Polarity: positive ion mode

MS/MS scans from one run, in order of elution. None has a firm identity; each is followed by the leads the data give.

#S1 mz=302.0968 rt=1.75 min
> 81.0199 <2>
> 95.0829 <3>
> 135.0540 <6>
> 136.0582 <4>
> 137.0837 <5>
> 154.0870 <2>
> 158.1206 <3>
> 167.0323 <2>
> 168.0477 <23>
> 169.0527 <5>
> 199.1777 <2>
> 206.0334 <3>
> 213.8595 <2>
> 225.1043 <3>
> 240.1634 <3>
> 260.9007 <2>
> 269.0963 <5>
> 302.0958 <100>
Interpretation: The ion is C15H16N3O2S+. This scan alone may not settle the call.

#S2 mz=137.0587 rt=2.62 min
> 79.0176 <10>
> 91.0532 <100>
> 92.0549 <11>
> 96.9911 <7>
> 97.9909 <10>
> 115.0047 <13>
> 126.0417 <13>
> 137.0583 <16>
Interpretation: Likely formula C8H8O2 ([M+H]+, ion C8H9O2+). This scan alone may not settle the call. Confidence 0.81.
Possible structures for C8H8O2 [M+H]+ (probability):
  Phenylacetic acid, O=C(O)Cc1ccccc1 (0.22)
  2-Hydroxyacetophenone, O=C(CO)c1ccccc1 (0.04)
  not listed (0.74)
Peaks:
  79.0176 C5H3O+ loss of C3H6O
  91.0532 C7H7+ loss of CH2O2
  137.0583 C8H9O2+ precursor

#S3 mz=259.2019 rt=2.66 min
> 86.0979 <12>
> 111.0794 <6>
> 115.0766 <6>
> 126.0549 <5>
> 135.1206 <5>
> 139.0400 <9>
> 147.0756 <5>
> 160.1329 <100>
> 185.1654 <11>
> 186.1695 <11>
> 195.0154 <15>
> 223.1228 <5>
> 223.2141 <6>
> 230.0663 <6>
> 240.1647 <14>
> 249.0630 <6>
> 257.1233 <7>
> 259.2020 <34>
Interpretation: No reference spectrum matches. Tentative formulas, best first: C13H27N2O3+ 0.19.

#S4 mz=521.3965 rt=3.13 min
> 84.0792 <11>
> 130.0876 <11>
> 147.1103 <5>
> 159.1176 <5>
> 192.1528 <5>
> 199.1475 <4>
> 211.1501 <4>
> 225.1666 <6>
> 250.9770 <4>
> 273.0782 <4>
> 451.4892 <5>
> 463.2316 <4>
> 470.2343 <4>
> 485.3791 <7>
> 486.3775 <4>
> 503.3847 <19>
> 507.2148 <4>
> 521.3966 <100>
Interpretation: [M+H]+ of C30H52N2O5; a weak lead is CC(CCC(=O)NCCCCC(N)C(=O)O)C1CCC2C3CCC4CC(O)CCC4(C)C3CC(O)C12C or something close to it.

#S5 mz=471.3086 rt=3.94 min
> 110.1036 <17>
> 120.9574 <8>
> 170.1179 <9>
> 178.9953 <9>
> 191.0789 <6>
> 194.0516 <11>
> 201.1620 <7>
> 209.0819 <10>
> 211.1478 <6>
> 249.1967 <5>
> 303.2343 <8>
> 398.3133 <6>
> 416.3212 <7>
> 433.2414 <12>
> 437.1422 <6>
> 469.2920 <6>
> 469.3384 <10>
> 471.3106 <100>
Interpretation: The ion is C27H44NaO5+. Another ion of the same compound would help confirm this.

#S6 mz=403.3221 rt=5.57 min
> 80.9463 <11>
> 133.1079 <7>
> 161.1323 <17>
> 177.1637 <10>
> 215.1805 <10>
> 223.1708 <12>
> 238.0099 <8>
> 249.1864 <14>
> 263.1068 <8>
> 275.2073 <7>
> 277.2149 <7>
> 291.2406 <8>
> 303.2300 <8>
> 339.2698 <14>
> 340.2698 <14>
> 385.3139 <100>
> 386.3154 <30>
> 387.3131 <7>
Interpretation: The ion is C26H43O3+.
